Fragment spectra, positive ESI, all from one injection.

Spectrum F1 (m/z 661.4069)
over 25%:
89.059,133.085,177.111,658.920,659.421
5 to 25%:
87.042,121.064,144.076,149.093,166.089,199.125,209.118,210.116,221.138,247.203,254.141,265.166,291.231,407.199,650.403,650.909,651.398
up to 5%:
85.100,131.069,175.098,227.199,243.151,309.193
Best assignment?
Low-mass fragments fit 144.076 C5H10N3O2+, 89.059 C4H9O2+. Possible markers: 89.059 (polyethylene glycol unit). No formula scored well. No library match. Retention 372 s.

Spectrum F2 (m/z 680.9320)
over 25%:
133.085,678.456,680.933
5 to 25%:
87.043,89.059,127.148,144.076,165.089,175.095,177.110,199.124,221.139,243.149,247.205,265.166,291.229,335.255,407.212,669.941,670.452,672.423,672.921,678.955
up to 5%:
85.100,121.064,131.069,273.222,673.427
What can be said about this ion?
Low-mass fragments fit 127.148 C9H19+, 89.059 C4H9O2+, 85.100 C6H13+. Possible markers: 89.059 (polyethylene glycol unit). No formula scored well. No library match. Retention 373 s.

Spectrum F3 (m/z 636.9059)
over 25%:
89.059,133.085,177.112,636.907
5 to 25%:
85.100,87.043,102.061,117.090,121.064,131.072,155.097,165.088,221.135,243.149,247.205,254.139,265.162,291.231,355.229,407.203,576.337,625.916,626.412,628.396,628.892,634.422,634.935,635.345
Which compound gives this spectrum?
Low-mass fragments fit 89.059 C4H9O2+, 87.043 C4H7O2+. Possible markers: 89.059 (polyethylene glycol unit). No formula scored well. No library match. Retention 373 s.

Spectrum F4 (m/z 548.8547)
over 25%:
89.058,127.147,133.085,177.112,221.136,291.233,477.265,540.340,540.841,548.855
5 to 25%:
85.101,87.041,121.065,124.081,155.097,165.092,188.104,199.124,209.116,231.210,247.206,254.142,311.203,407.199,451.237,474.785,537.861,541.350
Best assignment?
Low-mass fragments fit 165.092 C10H13O2+, 127.147 C9H19+, 85.101 C6H13+. No formula scored well. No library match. Retention 374 s.

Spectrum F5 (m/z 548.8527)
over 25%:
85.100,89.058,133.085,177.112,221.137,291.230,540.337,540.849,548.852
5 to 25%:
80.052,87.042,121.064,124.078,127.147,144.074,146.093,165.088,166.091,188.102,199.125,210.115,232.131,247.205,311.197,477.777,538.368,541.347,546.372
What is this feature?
Low-mass fragments fit 127.147 C9H19+, 85.100 C6H13+. No formula scored well. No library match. Retention 375 s.

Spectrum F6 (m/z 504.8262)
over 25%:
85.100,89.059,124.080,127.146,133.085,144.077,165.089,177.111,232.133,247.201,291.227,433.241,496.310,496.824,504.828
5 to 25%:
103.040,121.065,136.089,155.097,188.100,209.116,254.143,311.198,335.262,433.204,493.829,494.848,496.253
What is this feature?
Low-mass fragments fit 121.065 C8H9O+, 89.059 C4H9O2+, 85.100 C6H13+. Possible markers: 89.059 (polyethylene glycol unit). No formula scored well. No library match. Retention 375 s.

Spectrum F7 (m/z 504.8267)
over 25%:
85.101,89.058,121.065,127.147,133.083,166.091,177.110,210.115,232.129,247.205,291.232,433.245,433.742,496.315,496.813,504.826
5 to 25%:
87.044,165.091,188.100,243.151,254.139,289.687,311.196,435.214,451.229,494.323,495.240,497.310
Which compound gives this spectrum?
Low-mass fragments fit 127.147 C9H19+, 121.065 C8H9O+, 87.044 C4H7O2+, 85.101 C6H13+. No formula scored well. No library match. Retention 376 s.

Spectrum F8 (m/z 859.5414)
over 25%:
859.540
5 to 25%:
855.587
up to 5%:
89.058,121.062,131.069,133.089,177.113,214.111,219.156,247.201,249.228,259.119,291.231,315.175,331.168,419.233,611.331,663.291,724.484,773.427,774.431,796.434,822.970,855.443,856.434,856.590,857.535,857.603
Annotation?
Tentative composition C43H80NaO15+. This scan alone may not settle the call. Retention 377 s.

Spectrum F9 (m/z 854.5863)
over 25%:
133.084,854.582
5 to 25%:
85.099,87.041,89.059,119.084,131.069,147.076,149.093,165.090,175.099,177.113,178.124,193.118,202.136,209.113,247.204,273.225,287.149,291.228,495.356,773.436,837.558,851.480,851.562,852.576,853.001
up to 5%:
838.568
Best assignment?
Tentative composition C43H84NO15+. This scan alone may not settle the call. Retention 378 s.

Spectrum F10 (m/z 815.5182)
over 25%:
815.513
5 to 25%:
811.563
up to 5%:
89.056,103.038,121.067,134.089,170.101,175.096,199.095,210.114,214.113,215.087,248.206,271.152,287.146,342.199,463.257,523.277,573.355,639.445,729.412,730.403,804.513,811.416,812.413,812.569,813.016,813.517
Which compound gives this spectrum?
Tentative composition C41H76NaO14+. Another ion of the same compound would help confirm this. Retention 378 s.

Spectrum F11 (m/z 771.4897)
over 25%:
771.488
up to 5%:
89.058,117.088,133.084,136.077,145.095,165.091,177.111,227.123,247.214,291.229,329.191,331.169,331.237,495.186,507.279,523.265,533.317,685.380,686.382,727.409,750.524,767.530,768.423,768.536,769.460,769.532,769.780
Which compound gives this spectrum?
Tentative composition C39H72NaO13+. This scan alone may not settle the call. Retention 378 s.

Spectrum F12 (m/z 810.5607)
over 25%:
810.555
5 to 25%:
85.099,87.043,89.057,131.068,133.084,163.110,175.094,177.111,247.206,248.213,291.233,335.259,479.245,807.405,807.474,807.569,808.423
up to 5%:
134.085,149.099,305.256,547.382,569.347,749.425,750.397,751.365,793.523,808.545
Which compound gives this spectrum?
Tentative composition C41H80NO14+. This scan alone may not settle the call. Retention 379 s.

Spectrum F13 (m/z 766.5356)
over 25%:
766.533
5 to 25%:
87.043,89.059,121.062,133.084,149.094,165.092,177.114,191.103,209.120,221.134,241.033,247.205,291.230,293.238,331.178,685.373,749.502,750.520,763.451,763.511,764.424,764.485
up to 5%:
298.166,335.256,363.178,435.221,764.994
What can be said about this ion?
Tentative composition C39H76NO13+. This scan alone may not settle the call. Retention 379 s.

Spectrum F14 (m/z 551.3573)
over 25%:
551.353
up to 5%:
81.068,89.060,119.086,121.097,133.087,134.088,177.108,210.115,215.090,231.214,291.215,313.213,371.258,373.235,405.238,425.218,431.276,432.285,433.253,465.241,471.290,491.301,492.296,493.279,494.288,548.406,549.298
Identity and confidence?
Tentative composition C29H52NaO8+. Another ion of the same compound would help confirm this. (p = 0.59). Retention 383 s.
Peak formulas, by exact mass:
- 551.353 = precursor
- 493.279 = C25H42NaO8+ (loss of C4H10)
- 471.290 = C23H44NaO8+ (loss of C6H8)
- 433.253 = C23H38NaO6+
- 373.235 = C21H34NaO4+
- 313.213 = C19H30NaO2+
- 291.215 = C15H31O5+
- 119.086 = C9H11+

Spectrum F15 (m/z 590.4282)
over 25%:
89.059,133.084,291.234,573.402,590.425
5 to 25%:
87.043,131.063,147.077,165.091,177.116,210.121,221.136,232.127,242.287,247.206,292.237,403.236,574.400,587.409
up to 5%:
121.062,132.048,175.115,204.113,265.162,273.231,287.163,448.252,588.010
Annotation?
Ion formula C31H60NO9+; adduct and structure open. This scan alone may not settle the call. Retention 383 s.

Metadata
Source: Homo sapiens
MS platform: maXis
Study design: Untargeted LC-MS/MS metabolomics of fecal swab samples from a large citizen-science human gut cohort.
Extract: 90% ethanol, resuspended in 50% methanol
Clinical group: healthy
Material: feces
Dataset: AmericanGut3K dataset
MassIVE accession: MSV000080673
